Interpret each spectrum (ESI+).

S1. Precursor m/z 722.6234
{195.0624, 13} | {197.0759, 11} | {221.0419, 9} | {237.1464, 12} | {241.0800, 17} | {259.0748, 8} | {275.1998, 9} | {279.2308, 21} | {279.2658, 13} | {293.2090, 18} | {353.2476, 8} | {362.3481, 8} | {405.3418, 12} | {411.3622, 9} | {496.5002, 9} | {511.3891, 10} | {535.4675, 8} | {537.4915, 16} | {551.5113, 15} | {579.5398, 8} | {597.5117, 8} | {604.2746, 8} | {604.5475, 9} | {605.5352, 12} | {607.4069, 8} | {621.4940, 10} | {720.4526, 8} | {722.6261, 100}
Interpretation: Best ion formula, uncertain: C42H85NNaO6+. This ion alone may not settle the call. RT = 9.9 min

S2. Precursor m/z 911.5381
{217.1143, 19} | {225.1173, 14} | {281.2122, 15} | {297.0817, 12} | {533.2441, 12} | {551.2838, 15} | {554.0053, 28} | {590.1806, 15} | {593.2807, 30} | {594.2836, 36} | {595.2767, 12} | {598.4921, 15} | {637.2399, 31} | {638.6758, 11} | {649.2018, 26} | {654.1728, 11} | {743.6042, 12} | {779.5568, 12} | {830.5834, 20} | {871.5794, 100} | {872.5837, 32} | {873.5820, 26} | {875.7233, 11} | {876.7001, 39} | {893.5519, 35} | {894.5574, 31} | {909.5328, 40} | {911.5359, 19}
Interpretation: Best ion formula, uncertain: C50H71N8O8+. Much of the strong signal is not assigned to this ion. RT = 10.3 min

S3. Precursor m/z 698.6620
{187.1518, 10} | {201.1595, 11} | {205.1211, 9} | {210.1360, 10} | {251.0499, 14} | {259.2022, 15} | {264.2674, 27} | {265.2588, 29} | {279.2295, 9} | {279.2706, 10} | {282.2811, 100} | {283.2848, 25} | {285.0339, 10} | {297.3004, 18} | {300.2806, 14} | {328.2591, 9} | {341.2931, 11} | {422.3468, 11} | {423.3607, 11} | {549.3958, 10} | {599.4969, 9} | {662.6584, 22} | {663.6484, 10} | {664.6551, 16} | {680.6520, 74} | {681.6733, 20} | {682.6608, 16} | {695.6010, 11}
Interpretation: Composition C43H88NO5+; not identified further. A better scan would help confirm this. RT = 10.4 min

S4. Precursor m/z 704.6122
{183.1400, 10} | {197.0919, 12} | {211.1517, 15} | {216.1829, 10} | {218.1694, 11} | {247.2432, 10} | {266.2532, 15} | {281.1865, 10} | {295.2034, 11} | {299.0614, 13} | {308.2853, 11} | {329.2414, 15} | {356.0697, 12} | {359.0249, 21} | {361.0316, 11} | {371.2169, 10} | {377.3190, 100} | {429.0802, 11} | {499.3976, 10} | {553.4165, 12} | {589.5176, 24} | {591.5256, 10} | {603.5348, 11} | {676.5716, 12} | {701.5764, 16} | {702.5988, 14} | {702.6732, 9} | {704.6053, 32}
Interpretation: Best ion formula, uncertain: C42H83NNaO5+. This ion alone may not settle the call. RT = 10.6 min

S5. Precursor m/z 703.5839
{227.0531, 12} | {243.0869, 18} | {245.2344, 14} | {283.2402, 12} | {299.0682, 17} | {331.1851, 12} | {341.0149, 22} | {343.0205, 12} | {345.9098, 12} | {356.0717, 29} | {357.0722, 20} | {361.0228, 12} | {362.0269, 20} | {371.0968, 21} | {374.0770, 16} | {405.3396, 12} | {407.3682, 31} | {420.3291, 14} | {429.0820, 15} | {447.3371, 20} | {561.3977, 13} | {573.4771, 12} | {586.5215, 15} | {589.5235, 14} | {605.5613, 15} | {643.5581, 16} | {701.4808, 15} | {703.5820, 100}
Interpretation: Best ion formula, uncertain: C39H79N2O8+. This ion alone may not settle the call. RT = 11.0 min

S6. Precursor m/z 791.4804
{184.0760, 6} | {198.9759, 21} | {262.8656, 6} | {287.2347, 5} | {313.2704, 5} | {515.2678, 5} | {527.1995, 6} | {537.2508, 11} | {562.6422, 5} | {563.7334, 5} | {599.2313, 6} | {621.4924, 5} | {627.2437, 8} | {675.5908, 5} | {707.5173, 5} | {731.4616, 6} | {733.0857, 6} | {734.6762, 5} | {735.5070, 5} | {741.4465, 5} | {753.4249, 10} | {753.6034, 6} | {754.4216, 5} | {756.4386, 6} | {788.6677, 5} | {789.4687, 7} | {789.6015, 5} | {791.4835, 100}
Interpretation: Best ion formula, uncertain: C42H73NaO10P+. A better scan would help confirm this. RT = 12.1 min

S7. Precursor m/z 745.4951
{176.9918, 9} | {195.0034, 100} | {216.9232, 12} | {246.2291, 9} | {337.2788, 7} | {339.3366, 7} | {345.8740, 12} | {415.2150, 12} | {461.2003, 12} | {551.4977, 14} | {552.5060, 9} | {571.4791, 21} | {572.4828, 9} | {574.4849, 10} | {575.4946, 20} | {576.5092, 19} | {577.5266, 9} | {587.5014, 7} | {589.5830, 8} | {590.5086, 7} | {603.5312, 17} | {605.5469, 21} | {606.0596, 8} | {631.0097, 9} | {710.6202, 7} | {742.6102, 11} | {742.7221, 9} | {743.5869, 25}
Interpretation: Best ion formula, uncertain: C38H75NaO10P+. RT = 12.1 min.
Peaks: 176.9918: C3H7NaO5P+; 195.0034: C3H9NaO6P+; 551.4977: C33H68NaO4+; 587.5014: C36H68NaO4+; 603.5312: C37H72NaO4+; 605.5469: C37H74NaO4+

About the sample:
Acquired on: maXis
Method: C18 reversed phase, ESI, maXis Q-TOF
Run type: blank
Dataset: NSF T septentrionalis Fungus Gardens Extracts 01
